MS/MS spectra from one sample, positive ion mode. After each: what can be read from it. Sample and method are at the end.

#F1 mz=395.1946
strong (>30%): 327.1561 [C15H23N2O6+] 285.0276 209.1247 [C6H17N4O4+] 136.0744 120.0806 [C8H10N+]
medium (5-30%): 393.2027 376.1610 329.1795 [C14H25N4O5+] 329.0146 311.1708 [C14H23N4O4+] 311.0022 309.1528 [C14H21N4O4+] 308.1593 [C15H22N3O4+] 295.1068 275.1095 269.0510 [C9H9N4O6+] 251.1010 250.0751 248.0750 241.0560 [C8H9N4O5+] 239.1433 219.1471 202.0950 195.0795 [C14H11O+] 191.0888 163.0422 158.0799 153.0646 [C7H9N2O2+] 152.0815 [C7H10N3O+] 146.0578 140.0689 137.0808 136.0555 116.0723 [C5H10NO2+] 115.0531 [C9H7+] 103.0554 [C8H7+]
Call: Ion C18H27N4O6+, likely [M+H]+ of C18H26N4O6; structure open. This scan alone may not settle the call. (p = 0.86). RT = 1.7 min.
Structure candidates for C18H26N4O6 [M+H]+, most likely first: CC(NC(=O)C(Cc1ccccc1)NC(=O)C(NC(=O)CN)C(C)O)C(=O)O (in silico) (16%); something else (84%)

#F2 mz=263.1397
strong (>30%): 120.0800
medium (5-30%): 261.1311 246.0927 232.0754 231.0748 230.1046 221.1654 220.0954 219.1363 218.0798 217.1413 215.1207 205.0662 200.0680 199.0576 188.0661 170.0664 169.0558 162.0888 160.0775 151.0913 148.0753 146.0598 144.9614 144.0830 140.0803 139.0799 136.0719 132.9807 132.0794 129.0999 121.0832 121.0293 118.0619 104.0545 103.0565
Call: Tentative formulas, best first: C11H23N2O3S+ (64% of fragment height). RT = 1.5 min

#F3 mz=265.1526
strong (>30%): 120.0805 [C8H10N+] 103.0537 [C8H7+]
medium (5-30%): 246.0960 231.0735 219.0697 218.0611 206.0819 [C11H12NO3+] 201.0602 191.0701 [C11H11O3+] 190.0811 189.0702 188.0690 [C11H10NO2+] 176.0659 175.0862 [C10H11N2O+] 152.1447 [C10H18N+] 152.0685 149.0821 149.0591 [C9H9O2+] 148.0766 [C9H10NO+] 136.0761 [C8H10NO+] 129.1007 [C6H13N2O+] 121.0828 119.0485 [C8H7O+] 117.0349 [C8H5O+] 114.0923 [C6H12NO+] 107.0731 104.0552
weak (<5%): 209.1244 204.1439 202.1225 [C13H16NO+] 191.1020 179.0883 161.1057 [C10H13N2+] 153.0718 [C12H9+] 152.0089 138.0907 [C8H12NO+]
Call: Tentative composition C14H21N2O3+. Likely class: Carboxylic acids and derivatives. (p = 0.52). RT = 1.5 min

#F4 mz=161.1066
strong (>30%): 144.0805 [C10H10N+] 143.0728
medium (5-30%): 156.0651 155.0596 145.0838 142.0655 129.0578 128.0594 127.0514 118.0734 117.0656 115.0558 [C9H7+] 100.9354
weak (<5%): 159.0039 143.9913 143.9722 143.0293 139.0376 132.0781 132.0585 130.0654 127.0868 127.0182 126.9712 120.0247 118.9449 116.0531 113.0241 105.0347 104.0466 103.0498 99.0201 97.0775 89.0426 72.0146 70.9157
Call: Likely Tryptamine, NCCc1c[nH]c2ccccc12 (C10H12N2, [M+H]+). This scan alone may not settle the call. (p = 0.78). RT = 1.4 min.
Structure candidates for C10H12N2 [M+H]+, most likely first: Tryptamine, NCCc1c[nH]c2ccccc12 (78%); something else (22%)

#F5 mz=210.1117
strong (>30%): 162.0532 [C9H8NO2+] 144.0453 [C9H6NO+]
medium (5-30%): 210.1083 191.9305 182.0815 [C9H12NO3+] 181.0627 170.0673 167.1033 165.0546 [C9H9O3+] 163.1257 160.0796 156.0574 154.0620 153.0476 152.0694 [C8H10NO2+] 151.0749 [C9H11O2+] 149.0605 [C9H9O2+] 148.0398 [C8H6NO2+] 145.0454 142.0633 141.0980 138.9813 137.0966 [C9H13O+] 131.9762 130.0672 126.0511 121.0722 119.0475 [C8H7O+] 118.0715 116.0525 113.9643 110.0609 [C6H8NO+] 96.0475 95.0501 [C6H7O+] 94.9816 69.9581
Call: Tentative composition C11H16NO3+. (p = 0.54). RT = 1.4 min

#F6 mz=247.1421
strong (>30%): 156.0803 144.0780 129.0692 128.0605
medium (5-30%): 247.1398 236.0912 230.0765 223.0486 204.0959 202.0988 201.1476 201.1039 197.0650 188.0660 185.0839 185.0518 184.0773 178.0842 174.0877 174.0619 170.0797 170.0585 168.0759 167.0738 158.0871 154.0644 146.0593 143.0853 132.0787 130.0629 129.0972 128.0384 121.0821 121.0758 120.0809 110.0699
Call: Losses from the precursor: C3H9NO2 to 156.0803. RT = 1.6 min

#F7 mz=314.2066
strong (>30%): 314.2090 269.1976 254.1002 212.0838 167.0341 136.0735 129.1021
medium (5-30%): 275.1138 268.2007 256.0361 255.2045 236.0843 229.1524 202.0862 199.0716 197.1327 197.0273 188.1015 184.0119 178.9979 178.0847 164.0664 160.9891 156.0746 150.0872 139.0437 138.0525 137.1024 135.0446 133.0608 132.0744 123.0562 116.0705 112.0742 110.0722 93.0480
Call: Losses from the precursor: CH2O2 to 268.2007. Fragments with one fitting formula: 116.0705 C5H10NO2+. RT = 1.2 min

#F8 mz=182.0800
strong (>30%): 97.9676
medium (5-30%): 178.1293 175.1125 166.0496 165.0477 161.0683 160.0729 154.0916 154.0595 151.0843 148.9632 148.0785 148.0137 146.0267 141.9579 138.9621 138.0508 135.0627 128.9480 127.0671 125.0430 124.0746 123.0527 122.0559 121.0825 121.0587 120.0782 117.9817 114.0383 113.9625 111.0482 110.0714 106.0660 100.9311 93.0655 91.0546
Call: Tentative composition C9H12NO3+. This scan alone may not settle the call. Much of the strong signal is not assigned to this ion. RT = 1.5 min

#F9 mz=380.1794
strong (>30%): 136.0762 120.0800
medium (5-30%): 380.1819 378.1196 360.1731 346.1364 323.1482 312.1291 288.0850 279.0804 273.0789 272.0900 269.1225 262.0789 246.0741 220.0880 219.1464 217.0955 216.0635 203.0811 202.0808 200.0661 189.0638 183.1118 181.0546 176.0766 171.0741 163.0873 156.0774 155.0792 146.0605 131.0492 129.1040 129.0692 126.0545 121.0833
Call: Losses from the precursor: HF to 360.1731. Fragments with one fitting formula: 129.1040 C6H13N2O+. RT = 1.5 min

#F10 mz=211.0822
strong (>30%): 211.0833 [C8H11N4O3+ precursor] 196.0575 154.0604 [C6H8N3O2+] 139.0372 126.0666 [C5H8N3O+]
medium (5-30%): 197.0652 [C7H9N4O3+] 183.0849 182.0795 177.9150 174.0704 169.0610 [C7H9N2O3+] 168.0429 167.0912 [C7H11N4O+] 166.0850 165.1163 163.0903 158.0453 153.0516 152.0731 148.0768 137.1037 136.0769 134.0003 132.0516 125.0583 122.0936 120.0786 119.0460 [C3H7N2O3+] 115.0577 112.0406 [C5H6NO2+] 111.0446 [C6H7O2+] 110.0746 107.0474 99.0577 96.0492 94.0327
Call: Likely 1,3,7-trimethyluric acid, Cn1c(=O)c2c(nc(O)n2C)n(C)c1=O or a close isomer (C8H10N4O3, [M+H]+). (p = 0.84). RT = 1.4 min.
Structure candidates for C8H10N4O3 [M+H]+, most likely first: 1,3,7-trimethyluric acid, Cn1c(=O)c2c(nc(O)n2C)n(C)c1=O (48%); 1,3,9-trimethyluric acid, Cn1c(=O)c2[nH]c(=O)n(C)c2n(C)c1=O (11%); 1,7,9-trimethyl-3H-purine-2,6,8-trione, Cn1c(=O)[nH]c2c(c1=O)n(C)c(=O)n2C (6%); 2-methoxy-1,7-dimethyl-9H-purine-6,8-dione, COc1nc2nc(O)n(C)c2c(=O)n1C (in silico) (4%); something else (31%)

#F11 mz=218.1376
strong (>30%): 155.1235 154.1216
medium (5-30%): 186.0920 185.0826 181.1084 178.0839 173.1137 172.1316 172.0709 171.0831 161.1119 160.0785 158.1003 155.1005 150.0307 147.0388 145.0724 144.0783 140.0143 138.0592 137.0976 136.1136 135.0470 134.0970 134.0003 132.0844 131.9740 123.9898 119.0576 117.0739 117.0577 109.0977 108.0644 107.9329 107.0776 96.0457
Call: Tentative composition C10H20NO4+. Much of the strong signal is not assigned to this ion. RT = 1.4 min

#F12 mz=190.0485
strong (>30%): 190.0498 [C10H8NO3+ precursor] 162.0539 [C9H8NO2+] 144.0416 128.0499 [C9H6N+] 116.0487 [C8H6N+]
medium (5-30%): 185.0969 183.0096 178.9850 177.0119 174.0886 172.1089 167.0819 163.0571 161.1121 158.0833 154.0425 152.9001 149.1085 147.0380 146.0603 [C9H8NO+] 145.0707 145.0436 144.0784 142.0631 140.1107 135.0885 134.0601 [C8H8NO+] 129.0514 129.0243 120.0824 119.0727 117.9928 115.0534 [C9H7+] 107.0734 90.9134 90.0437
Call: Ion C10H8NO3+, likely [M+H]+ of C10H7NO3; structure open. (p = 0.84). RT = 1.5 min

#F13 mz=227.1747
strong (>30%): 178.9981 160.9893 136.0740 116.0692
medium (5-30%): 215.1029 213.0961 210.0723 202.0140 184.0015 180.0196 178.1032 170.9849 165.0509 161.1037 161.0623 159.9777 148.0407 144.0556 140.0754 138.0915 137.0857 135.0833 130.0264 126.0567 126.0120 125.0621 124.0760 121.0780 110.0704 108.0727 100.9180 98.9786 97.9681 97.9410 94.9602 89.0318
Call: Fragments with one fitting formula: 126.0567 C6H8NO2+, 116.0692 C5H10NO2+. RT = 1.2 min

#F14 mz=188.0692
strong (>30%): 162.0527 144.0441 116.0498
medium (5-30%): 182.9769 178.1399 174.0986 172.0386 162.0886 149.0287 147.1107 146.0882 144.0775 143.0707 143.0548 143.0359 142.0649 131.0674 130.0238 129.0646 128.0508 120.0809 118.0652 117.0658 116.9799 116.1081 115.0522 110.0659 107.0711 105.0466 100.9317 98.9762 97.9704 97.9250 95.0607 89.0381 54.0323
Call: Tentative composition C11H10NO2+. Much of the strong signal is not assigned to this ion. RT = 1.5 min

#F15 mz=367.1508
strong (>30%): 258.1101 188.0694 [C11H10NO2+] 159.0921 [C10H11N2+] 156.0769 144.0788 136.0746 [C8H10NO+] 120.0789 110.0712
medium (5-30%): 367.1523 [C17H23N2O7+ precursor] 350.1219 [C17H20NO7+] 332.1276 319.1556 310.0963 274.1119 242.1120 238.0737 230.0830 [C13H12NO3+] 224.1046 218.0581 209.0972 [C15H13O+] 208.1343 [C12H18NO2+] 205.0983 [C11H13N2O2+] 203.0866 [C16H11+] 194.1119 168.1123 165.0571 164.0391 163.0342 [C4H7N2O5+] 160.0744 [C10H10NO+] 158.0916 157.0858 [C8H13O3+] 146.0600 [C9H8NO+] 138.0624 134.0935 128.0214 114.0628
Call: Tentative composition C17H23N2O7+. The call may need more than this one scan. (p = 0.61). RT = 1.2 min

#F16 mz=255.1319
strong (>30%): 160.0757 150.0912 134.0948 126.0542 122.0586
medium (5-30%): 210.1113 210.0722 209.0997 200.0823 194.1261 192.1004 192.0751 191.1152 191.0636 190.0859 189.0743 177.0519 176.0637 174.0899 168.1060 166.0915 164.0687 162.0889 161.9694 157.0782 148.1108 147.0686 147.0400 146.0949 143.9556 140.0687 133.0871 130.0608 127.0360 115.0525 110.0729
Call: Losses from the precursor: CH3NO to 210.1113, C2H7N to 210.0722, CH2O2 + H2O to 191.1152, C3H9NO2 to 164.0687. Tentative formulas, best first: C12H19N2O4+ (79% of fragment height). RT = 1.1 min

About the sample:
Organism or sample type: Homo sapiens
MS platform: maXis
Study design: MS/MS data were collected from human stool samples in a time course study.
Material: stool
Method: maXis instrument, MS/MS
Data set: Human Stool Study from Human Stool
Repository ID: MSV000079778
